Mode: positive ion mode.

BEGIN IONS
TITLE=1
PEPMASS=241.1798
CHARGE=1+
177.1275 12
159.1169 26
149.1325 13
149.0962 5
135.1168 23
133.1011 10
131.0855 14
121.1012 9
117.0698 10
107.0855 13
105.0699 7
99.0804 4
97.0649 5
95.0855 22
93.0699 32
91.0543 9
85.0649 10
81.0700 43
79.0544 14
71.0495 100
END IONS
Likely formula C14H24O3 ([M+H]+, ion C14H25O3+). Confidence 0.87. Eluted at 680 s.
Possible structures for C14H24O3 [M+H]+ (probability): 0.21 methyl 12-methoxydodeca-9,11-dienoate, COC=CC=CCCCCCCCC(=O)OC; 0.79 not listed
Assigned peaks: m/z 177.1275 C12H17O+ loss of C2H8O2; m/z 159.1169 C12H15+ loss of C2H10O3; m/z 149.1325 C11H17+ loss of C3H8O3; m/z 135.1168 C10H15+; m/z 131.0855 C10H11+; m/z 121.1012 C9H13+; m/z 117.0698 C9H9+; m/z 107.0855 C8H11+; m/z 105.0699 C8H9+; m/z 99.0804 C6H11O+; m/z 97.0649 C6H9O+; m/z 95.0855 C7H11+; m/z 93.0699 C7H9+; m/z 91.0543 C7H7+; m/z 85.0649 C5H9O+; m/z 81.0700 C6H9+; m/z 79.0544 C6H7+; m/z 71.0495 C4H7O+

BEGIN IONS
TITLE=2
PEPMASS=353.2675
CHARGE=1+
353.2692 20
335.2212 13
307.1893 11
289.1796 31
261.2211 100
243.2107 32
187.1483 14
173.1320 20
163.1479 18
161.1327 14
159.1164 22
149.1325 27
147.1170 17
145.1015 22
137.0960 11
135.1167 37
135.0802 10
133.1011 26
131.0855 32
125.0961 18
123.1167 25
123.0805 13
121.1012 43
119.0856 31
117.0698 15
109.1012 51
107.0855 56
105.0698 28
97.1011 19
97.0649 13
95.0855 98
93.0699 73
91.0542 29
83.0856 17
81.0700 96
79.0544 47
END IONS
A weak lead: MG 18:3, C21H36O4, [M+H]+. Confidence 0.56. Eluted at 682 s.
Assigned peaks: m/z 353.2692 C21H37O4+ (precursor); m/z 261.2211 C18H29O+ loss of C3H8O3; m/z 243.2107 C18H27+; m/z 187.1483 C14H19+; m/z 173.1320 C13H17+; m/z 163.1479 C12H19+; m/z 161.1327 C12H17+; m/z 159.1164 C12H15+; m/z 149.1325 C11H17+; m/z 147.1170 C11H15+; m/z 145.1015 C11H13+; m/z 137.0960 C9H13O+; m/z 135.1167 C10H15+; m/z 135.0802 C9H11O+; m/z 133.1011 C10H13+; m/z 131.0855 C10H11+; m/z 125.0961 C8H13O+; m/z 123.1167 C9H15+; m/z 123.0805 C8H11O+; m/z 121.1012 C9H13+; m/z 119.0856 C9H11+; m/z 117.0698 C9H9+; m/z 109.1012 C8H13+; m/z 107.0855 C8H11+; m/z 105.0698 C8H9+; m/z 97.1011 C7H13+; m/z 97.0649 C6H9O+; m/z 95.0855 C7H11+; m/z 93.0699 C7H9+; m/z 91.0542 C7H7+; m/z 83.0856 C6H11+; m/z 81.0700 C6H9+; m/z 79.0544 C6H7+

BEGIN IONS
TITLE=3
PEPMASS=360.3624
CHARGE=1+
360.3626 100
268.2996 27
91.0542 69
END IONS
[M]+ of C25H46N: Cetalkonium, CCCCCCCCCCCCCCCC[N+](C)(C)Cc1ccccc1, or an isomer much like it. Likely class: Benzene and substituted derivatives. Confidence 0.97. Eluted at 683 s.
Possible structures for C25H46N [M]+ (probability): 0.97 Cetalkonium, CCCCCCCCCCCCCCCC[N+](C)(C)Cc1ccccc1; 0.03 not listed
Assigned peaks: m/z 360.3626 C25H46N+ (precursor); m/z 268.2996 C18H38N+ loss of C7H8; m/z 91.0542 C7H7+

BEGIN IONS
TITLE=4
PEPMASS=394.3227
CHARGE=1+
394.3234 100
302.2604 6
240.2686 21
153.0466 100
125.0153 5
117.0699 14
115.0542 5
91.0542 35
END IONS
Tentative composition C25H45ClN+. This scan alone may not settle the call. Confidence 0.78. Eluted at 684 s.
Possible structures for C25H45ClN [M]+ (probability): 0.16 benzyl-(16-chlorohexadecyl)-dimethylazanium, C[N+](C)(CCCCCCCCCCCCCCCCCl)Cc1ccccc1; 0.05 benzyl-(1-chlorohexadecyl)-dimethylazanium, CCCCCCCCCCCCCCCC(Cl)[N+](C)(C)Cc1ccccc1; 0.79 not listed
Assigned peaks: m/z 394.3234 C25H45ClN+ (precursor); m/z 302.2604 C18H37ClN+ loss of C7H8; m/z 240.2686 C16H34N+; m/z 153.0466 C9H10Cl+; m/z 125.0153 C7H6Cl+; m/z 117.0699 C9H9+; m/z 91.0542 C7H7+

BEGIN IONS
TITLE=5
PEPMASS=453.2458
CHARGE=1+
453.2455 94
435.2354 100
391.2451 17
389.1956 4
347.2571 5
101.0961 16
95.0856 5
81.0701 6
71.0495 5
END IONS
Likely formula C22H38O8 ([M+Na]+, ion C22H38NaO8+). Confidence 0.81. Eluted at 685 s.
Assigned peaks: m/z 453.2455 C22H38NaO8+ (precursor); m/z 435.2354 C22H36NaO7+ loss of H2O; m/z 391.2451 C21H36NaO5+ loss of CH2O3; m/z 347.2571 C20H36NaO3+; m/z 101.0961 C6H13O+; m/z 95.0856 C7H11+; m/z 81.0701 C6H9+; m/z 71.0495 C4H7O+

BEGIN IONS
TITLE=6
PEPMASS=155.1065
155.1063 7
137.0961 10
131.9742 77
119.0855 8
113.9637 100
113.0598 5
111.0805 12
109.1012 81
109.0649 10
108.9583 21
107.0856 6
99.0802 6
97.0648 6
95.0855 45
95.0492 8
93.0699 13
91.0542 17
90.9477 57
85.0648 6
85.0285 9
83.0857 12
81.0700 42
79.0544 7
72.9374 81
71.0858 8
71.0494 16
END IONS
Likely formula C9H14O2 ([M+H]+, ion C9H15O2+). Much of the strong signal is not assigned to this ion. Eluted at 686 s.

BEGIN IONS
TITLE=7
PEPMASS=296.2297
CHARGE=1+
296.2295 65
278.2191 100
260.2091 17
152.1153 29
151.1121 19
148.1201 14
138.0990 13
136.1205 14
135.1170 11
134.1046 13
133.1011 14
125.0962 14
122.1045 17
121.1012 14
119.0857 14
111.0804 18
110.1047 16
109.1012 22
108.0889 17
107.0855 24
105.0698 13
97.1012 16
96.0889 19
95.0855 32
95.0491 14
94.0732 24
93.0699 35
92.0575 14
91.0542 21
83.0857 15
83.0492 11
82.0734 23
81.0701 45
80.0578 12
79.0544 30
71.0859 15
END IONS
Ion formula C18H31O3+; adduct and structure open. What was isolated is the M+1 isotope of that ion. Confidence 0.98. Eluted at 687 s.

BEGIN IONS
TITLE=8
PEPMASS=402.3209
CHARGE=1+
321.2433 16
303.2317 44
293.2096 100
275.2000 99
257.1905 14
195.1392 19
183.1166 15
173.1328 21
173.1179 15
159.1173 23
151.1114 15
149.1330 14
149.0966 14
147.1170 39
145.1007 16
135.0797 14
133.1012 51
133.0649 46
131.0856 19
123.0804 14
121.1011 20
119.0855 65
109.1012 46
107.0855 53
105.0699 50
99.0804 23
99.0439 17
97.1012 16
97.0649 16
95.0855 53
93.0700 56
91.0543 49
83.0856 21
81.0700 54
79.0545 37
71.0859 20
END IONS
Low-mass fragments fit 173.1328 C13H17+, 173.1179 C9H17O3+, 159.1173 C12H15+, 149.1330 C11H17+, 149.0966 C10H13O+, 147.1170 C11H15+, 145.1007 C11H13+, 133.1012 C10H13+, 131.0856 C10H11+, 123.0804 C8H11O+, 121.1011 C9H13+, 119.0855 C9H11+, 109.1012 C8H13+, 107.0855 C8H11+, 105.0699 C8H9+, 99.0804 C6H11O+, 97.1012 C7H13+, 97.0649 C6H9O+, 95.0855 C7H11+, 93.0700 C7H9+, 91.0543 C7H7+, 83.0856 C6H11+, 81.0700 C6H9+, 79.0545 C6H7+, 71.0859 C5H11+. Possible markers: 91.0543 (benzyl or tropylium). Formula: undetermined. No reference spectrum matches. Eluted at 687 s.

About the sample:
Sample origin: Solanum lycopersicum
MS platform: Q Exactive
Preparation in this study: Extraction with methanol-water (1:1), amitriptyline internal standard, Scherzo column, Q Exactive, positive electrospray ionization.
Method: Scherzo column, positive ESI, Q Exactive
Material: Seedling
Extract: methanol-water (1:1)
Time: 1 days post planting
Dataset: Tomato Endophyte Positive Mode
MassIVE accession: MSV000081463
